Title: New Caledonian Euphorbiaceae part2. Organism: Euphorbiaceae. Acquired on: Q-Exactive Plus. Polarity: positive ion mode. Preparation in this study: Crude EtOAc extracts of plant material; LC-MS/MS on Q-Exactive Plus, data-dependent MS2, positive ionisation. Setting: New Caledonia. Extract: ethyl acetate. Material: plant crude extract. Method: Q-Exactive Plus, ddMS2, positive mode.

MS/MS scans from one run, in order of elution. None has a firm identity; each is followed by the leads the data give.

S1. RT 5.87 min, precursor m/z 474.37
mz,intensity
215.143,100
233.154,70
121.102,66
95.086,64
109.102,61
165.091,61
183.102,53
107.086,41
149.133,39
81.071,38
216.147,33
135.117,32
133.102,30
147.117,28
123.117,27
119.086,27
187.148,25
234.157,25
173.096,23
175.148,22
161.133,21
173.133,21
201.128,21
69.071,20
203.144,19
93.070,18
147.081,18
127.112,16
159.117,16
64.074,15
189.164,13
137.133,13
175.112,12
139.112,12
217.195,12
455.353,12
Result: Fragments with one fitting formula: 109.102 C8H13+, 107.086 C8H11+, 95.086 C7H11+.

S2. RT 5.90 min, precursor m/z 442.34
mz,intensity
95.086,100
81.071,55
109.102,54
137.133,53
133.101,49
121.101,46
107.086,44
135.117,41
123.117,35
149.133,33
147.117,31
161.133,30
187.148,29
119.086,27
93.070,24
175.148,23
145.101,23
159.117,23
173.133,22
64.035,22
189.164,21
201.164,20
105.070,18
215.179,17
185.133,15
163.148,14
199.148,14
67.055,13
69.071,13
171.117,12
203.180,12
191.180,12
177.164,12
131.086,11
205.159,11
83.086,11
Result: Ion formula C29H45O3+; adduct and structure open. What was isolated is the M+1 isotope of that ion.

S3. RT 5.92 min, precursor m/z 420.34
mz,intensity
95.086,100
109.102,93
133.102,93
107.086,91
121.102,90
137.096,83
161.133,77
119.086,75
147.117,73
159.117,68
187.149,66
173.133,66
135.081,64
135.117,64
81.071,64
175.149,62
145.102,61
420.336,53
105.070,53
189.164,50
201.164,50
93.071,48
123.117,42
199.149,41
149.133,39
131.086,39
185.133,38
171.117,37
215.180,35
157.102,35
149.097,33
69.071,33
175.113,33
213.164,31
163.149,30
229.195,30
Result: Fragments with one fitting formula: 109.102 C8H13+, 107.086 C8H11+, 95.086 C7H11+.
